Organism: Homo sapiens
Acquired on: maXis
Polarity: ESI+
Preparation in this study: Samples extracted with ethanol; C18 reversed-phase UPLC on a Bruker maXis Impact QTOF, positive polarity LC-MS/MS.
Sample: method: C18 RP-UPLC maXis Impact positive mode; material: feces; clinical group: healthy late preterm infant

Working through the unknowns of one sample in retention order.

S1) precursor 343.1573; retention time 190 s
large [> 25 %]: 105.0334 [C7H5O+]	163.0766 [C10H11O2+]	181.0513 [C9H9O4+] | medium [5–25 %]: 106.0365	164.0816	323.1975	341.1973 | small [≤ 5 %]: 140.0461	182.0553	215.0233
-> Tentatively Di(propylene glycol) dibenzoate, CC(COCC(C)OC(=O)c1ccccc1)OC(=O)c1ccccc1 or a related isomer (C20H22O5, [M+H]+). This scan alone may not settle the call. (p = 0.69).
Candidates for C20H22O5 [M+H]+, with the chance of each: Di(propylene glycol) dibenzoate, CC(COCC(C)OC(=O)c1ccccc1)OC(=O)c1ccccc1 38%; 3-(3-benzoyloxypropoxy)propyl benzoate, O=C(OCCCOCCCOC(=O)c1ccccc1)c1ccccc1 8%; 2-(2-benzoyloxypropoxy)propyl benzoate, CC(COC(=O)c1ccccc1)OCC(C)OC(=O)c1ccccc1 7%; 3-(2-benzoyloxypropoxy)propyl benzoate, CC(COCCCOC(=O)c1ccccc1)OC(=O)c1ccccc1 3%; something else 44%

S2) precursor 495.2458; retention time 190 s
large [> 25 %]: 267.1601 [C15H23O4+]	435.2231 [C18H36NaO10+ loss of C2H4O2]	493.2659	495.2445 [C20H40NaO12+ (precursor)] | medium [5–25 %]: 249.0739	251.1272	265.1481	268.1617	281.1403	283.1529 [C13H24NaO5+]
-> Tentative composition C20H40NaO12+. This scan alone may not settle the call. (p = 0.75)

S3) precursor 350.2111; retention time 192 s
large [> 25 %]: 123.1162	143.0948	145.0500 [C6H9O4+]	159.0668 [C7H11O4+]	202.1094 [C9H16NO4+]	216.1240 [C10H18NO4+] | medium [5–25 %]: 84.0800 [C5H10N+]	99.0434	102.0910 [C5H12NO+]	153.0567
-> Tentative composition C18H28N3O4+. This scan alone may not settle the call. (p = 0.73).
Candidates for C18H27N3O4 [M+H]+, with the chance of each: Ile-Ala-Phe, CCC(C)C(N)C(=O)NC(C)C(=O)NC(Cc1ccccc1)C(=O)O 45%; Leu-Ala-Phe, CC(C)CC(N)C(=O)NC(C)C(=O)NC(Cc1ccccc1)C(=O)O 4%; something else 51%

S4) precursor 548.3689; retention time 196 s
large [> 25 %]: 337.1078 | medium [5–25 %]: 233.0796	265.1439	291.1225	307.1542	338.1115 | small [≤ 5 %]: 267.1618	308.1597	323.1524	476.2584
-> Ion formula C24H54NO12+; adduct and structure open. This scan alone may not settle the call. Much of the strong signal is not assigned to this ion.

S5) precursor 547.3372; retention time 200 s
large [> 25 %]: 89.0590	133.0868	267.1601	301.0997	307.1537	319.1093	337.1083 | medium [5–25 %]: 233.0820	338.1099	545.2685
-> Ion formula C24H51O13+; adduct and structure open. This scan alone may not settle the call.

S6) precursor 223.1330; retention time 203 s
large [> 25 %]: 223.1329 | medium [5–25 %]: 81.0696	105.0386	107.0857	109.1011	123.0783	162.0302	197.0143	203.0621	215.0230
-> Tentative composition C13H19O3+. This scan alone may not settle the call.

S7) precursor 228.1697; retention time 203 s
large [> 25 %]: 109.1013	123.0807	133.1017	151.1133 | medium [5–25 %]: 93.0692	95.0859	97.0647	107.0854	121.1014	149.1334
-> Likely formula C13H22O3 ([M+H]+, ion C13H23O3+). What was isolated is the M+1 isotope of that ion. (p = 0.74)

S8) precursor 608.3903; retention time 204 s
large [> 25 %]: 89.0590 [C4H9O2+ from *CCOCCO]	133.0866 [C6H13O3+ from *CCOCCOCCO]	267.1597 [C15H23O4+] | medium [5–25 %]: 177.1137 [C8H17O4+ from *CCOCCOCCOCCO]	221.1414	268.1629	365.1414	591.3620 [C26H55O14+ loss of NH3]	608.3923 [C26H58NO14+ (precursor)] | small [≤ 5 %]: 134.0898
-> [M+NH4]+ of C26H54O14, probably HO-PEG13-OH, OCCOCCOCCOCCOCCOCCOCCOCCOCCOCCOCCOCCOCCO. (p = 0.72).
Candidates for C26H54O14 [M+NH4]+, with the chance of each: HO-PEG13-OH, OCCOCCOCCOCCOCCOCCOCCOCCOCCOCCOCCOCCOCCO 72%; something else 28%

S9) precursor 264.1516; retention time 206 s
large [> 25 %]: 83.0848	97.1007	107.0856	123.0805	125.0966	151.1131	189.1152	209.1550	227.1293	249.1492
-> By mass alone: 107.0856 C8H11+, 97.1007 C7H13+, 83.0848 C6H11+. Formula: undetermined. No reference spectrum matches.

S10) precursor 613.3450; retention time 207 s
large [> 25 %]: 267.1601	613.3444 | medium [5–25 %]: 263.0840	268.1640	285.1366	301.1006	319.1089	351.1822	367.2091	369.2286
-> Tentative composition C26H54NaO14+. Another ion of the same compound would help confirm this.

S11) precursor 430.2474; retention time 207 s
large [> 25 %]: 159.0671 [C7H11O4+ from *CCOC(=O)CCC(=O)OC]	216.1250 [C10H18NO4+] | medium [5–25 %]: 99.0445 [C5H7O2+]	102.0904	115.0396 [C5H7O3+ from *C(=O)CCC(=O)OC]	123.1167 [C9H15+]	217.1273	242.1433	301.1364	430.2480 [C21H36NO8+ (precursor)]
-> [M+H]+ of C21H35NO8, probably COC(=O)CCC(=O)OCCN1C(C)(C)CC(OC(=O)CCC(=O)OC)CC1(C)C. Likely class: Carboxylic acids and derivatives. (p = 0.76).
Candidates for C21H35NO8 [M+H]+, with the chance of each: COC(=O)CCC(=O)OCCN1C(C)(C)CC(OC(=O)CCC(=O)OC)CC1(C)C 76%; something else 24%

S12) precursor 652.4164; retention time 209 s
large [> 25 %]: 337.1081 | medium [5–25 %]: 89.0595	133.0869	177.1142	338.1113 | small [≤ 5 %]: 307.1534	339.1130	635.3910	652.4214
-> Tentative composition C28H62NO15+.

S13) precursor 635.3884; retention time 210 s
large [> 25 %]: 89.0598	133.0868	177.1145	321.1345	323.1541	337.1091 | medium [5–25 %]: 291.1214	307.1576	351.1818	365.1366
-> [M+H]+ of C28H58O15, probably HO-PEG14-OH, OCCOCCOCCOCCOCCOCCOCCOCCOCCOCCOCCOCCOCCOCCO.

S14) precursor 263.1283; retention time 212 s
large [> 25 %]: 117.0696 [C9H9+]	145.0661 [C10H9O+]	155.0611	173.0609 [C11H9O2+ loss of C4H10O2]	190.0642 [C11H10O3+•]	217.0872 [C13H13O3+ loss of C2H6O]	263.1280 [C15H19O4+ (precursor)] | medium [5–25 %]: 115.0539 [C9H7+]	156.0582 [C11H8O+•]	208.1425
-> Tentative composition C15H19O4+. This scan alone may not settle the call. (p = 0.60)

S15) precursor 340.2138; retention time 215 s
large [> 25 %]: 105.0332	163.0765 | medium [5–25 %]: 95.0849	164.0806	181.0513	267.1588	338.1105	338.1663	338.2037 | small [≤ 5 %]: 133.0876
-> Candidate ion formulas, none certain: C18H30NO5+ (62% of fragment height). Assuming C18H30NO5+: peaks explained: 267.1588 C15H23O4+, 181.0513 C9H9O4+, 163.0765 C10H11O2+, 105.0332 C7H5O+, 95.0849 C7H11+. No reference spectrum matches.

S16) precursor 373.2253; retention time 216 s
large [> 25 %]: 109.1009 [C8H13+]	135.1174 [C10H15+]	137.0966 [C9H13O+]	151.1494 [C11H19+]	175.1502 [C13H19+]	193.1608 [C13H21O+]	211.1718 [C13H23O2+] | medium [5–25 %]: 95.0853 [C7H11+]	133.1018 [C10H13+]	151.1128 [C10H15O+]
-> Likely formula C19H32O7 ([M+H]+, ion C19H33O7+). Likely class: Fatty Acyls. (p = 0.97).
Candidates for C19H32O7 [M+H]+, with the chance of each: CC1=CC(=O)CC(C)(C)C1CCC(C)OC1OC(CO)C(O)C(O)C1O 12%; something else 88%

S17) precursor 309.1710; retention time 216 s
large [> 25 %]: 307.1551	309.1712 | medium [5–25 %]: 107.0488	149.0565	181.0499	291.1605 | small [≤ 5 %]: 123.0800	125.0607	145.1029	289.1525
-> Tentative composition C15H26NaO5+. This scan alone may not settle the call. Much of the strong signal is not assigned to this ion.

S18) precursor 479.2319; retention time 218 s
large [> 25 %]: 107.0491 [C7H7O+]	133.0652 [C9H9O+]	187.1137 [C13H15O+] | medium [5–25 %]: 108.0524	145.0655 [C10H9O+]	147.0813 [C10H11O+]	149.0611 [C9H9O2+]	161.0975 [C11H13O+]	173.0622	281.1563 [C19H21O2+]
-> Tentatively OCC1OC(OC(CCc2ccc(O)cc2)CC(O)CCc2ccc(O)cc2)C(O)C(O)C1O or a related isomer (C25H34O9, [M+H]+). (p = 0.60).
Candidates for C25H34O9 [M+H]+, with the chance of each: OCC1OC(OC(CCc2ccc(O)cc2)CC(O)CCc2ccc(O)cc2)C(O)C(O)C1O 60%; OCC1OC(OC(CCCCc2ccc(O)c(O)c2)CCc2ccc(O)cc2)C(O)C(O)C1O 5%; something else 35%

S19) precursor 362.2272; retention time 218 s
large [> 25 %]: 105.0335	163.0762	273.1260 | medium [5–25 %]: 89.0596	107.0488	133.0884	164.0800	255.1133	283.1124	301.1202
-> By mass alone: 89.0596 C4H9O2+. Possible markers: 89.0596 (polyethylene glycol unit). Formula: undetermined. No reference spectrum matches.

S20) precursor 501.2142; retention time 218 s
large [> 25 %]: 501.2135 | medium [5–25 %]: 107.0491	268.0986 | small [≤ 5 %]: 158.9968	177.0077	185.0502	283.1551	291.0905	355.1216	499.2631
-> Ion formula C25H34NaO9+; adduct and structure open. Another ion of the same compound would help confirm this.

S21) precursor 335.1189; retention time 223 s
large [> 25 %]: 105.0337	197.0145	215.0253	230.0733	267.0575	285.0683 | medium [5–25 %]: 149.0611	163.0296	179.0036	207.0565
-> Reads as metal adduct ion. (p = 0.66)

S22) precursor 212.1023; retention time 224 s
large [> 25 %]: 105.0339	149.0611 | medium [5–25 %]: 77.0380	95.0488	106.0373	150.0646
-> Tentatively 2-(2-Hydroxyethoxy)ethyl benzoate, O=C(OCCOCCO)c1ccccc1 (C11H14O4, [M+H]+). Likely class: Benzene and substituted derivatives. What was isolated is the M+1 isotope of that ion. (p = 0.66)

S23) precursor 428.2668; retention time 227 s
large [> 25 %]: 73.0285 [C3H5O2+]	80.0541	89.0593 [C4H9O2+]	102.0677	105.0328	133.0873 [C6H13O3+]	233.0798 | medium [5–25 %]: 124.0816	149.0598 [C9H9O2+]	177.1138 [C8H17O4+]
-> Tentative composition C22H38NO7+. This spectrum alone may not be enough to confirm it. (p = 0.67)

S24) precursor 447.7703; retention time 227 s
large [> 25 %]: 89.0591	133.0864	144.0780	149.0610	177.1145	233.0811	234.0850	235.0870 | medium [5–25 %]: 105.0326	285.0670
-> By mass alone: 89.0591 C4H9O2+. Possible markers: 89.0591 (polyethylene glycol unit). Formula: undetermined. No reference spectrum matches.

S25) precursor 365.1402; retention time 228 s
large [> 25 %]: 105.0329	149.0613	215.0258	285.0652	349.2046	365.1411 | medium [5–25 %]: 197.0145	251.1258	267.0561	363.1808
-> Formula: undetermined. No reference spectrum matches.

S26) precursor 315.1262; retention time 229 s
large [> 25 %]: 105.0335 [C7H5O+]	149.0611 [C9H9O2+] | medium [5–25 %]: 150.0640 | small [≤ 5 %]: 106.0371
-> Tentatively Diethylene glycol dibenzoate, O=C(OCCOCCOC(=O)c1ccccc1)c1ccccc1 (C18H18O5, [M+H]+). (p = 0.56).
Candidates for C18H18O5 [M+H]+, with the chance of each: Diethylene glycol dibenzoate, O=C(OCCOCCOC(=O)c1ccccc1)c1ccccc1 56%; something else 44%

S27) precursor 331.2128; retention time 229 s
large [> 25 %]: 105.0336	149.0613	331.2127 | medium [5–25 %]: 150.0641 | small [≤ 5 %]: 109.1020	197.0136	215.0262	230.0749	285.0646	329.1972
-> Candidate ion formulas, none certain: C17H31O6+ (58% of fragment height). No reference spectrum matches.

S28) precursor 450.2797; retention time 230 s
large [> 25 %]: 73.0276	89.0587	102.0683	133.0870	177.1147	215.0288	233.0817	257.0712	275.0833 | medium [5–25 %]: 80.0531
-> By mass alone: 73.0276 C3H5O2+. Formula: undetermined. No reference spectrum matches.

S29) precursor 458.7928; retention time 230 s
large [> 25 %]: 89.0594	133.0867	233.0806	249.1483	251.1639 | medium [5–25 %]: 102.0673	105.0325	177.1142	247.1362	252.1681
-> By mass alone: 89.0594 C4H9O2+. Possible markers: 89.0594 (polyethylene glycol unit). Formula: undetermined. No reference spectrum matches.

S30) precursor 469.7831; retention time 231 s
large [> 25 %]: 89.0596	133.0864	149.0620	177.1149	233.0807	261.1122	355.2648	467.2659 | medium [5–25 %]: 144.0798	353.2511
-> By mass alone: 89.0596 C4H9O2+. Possible markers: 89.0596 (polyethylene glycol unit). Formula: undetermined. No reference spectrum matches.

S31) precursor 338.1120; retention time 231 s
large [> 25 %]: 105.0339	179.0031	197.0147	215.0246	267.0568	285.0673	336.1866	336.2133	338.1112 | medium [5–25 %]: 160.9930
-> Formula: undetermined. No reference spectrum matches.

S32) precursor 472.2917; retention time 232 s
large [> 25 %]: 89.0594 [C4H9O2+]	133.0871 [C6H13O3+]	177.1135 [C8H17O4+]	233.0806 [C13H13O4+]	263.1271	265.1450 [C15H21O4+] | medium [5–25 %]: 87.0445 [C4H7O2+]	102.0660	124.0816	469.2708
-> Tentative composition C24H42NO8+. This scan alone may not settle the call. (p = 0.73)

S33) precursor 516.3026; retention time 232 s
large [> 25 %]: 126.0228 [C2H8NO3S+]	133.1027 [C10H13+]	135.1169 [C10H15+]	175.1488 [C13H19+]	193.1604 [C13H21O+]	211.1714 [C13H23O2+]	305.1394	337.2570 [C21H37OS+]	462.2710 [C26H40NO4S+ loss of 3 H2O]	463.2737
-> Ion formula C26H46NO7S+; adduct and structure open. Likely class: Steroids and steroid derivatives. (p = 1.00)

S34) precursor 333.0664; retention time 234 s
large [> 25 %]: 105.0333 [C7H5O+]	149.0609 [C9H9O2+] | medium [5–25 %]: 150.0641 | small [≤ 5 %]: 106.0368	179.0046	181.0464	197.0130	215.0243 [C6H7N4O3S+]	230.0740
-> [M+Na]+ of C12H14N4O4S, probably Sulfadimethoxine, COc1cc(NS(=O)(=O)c2ccc(N)cc2)nc(OC)n1. Another ion of the same compound would help confirm this. (p = 0.71)
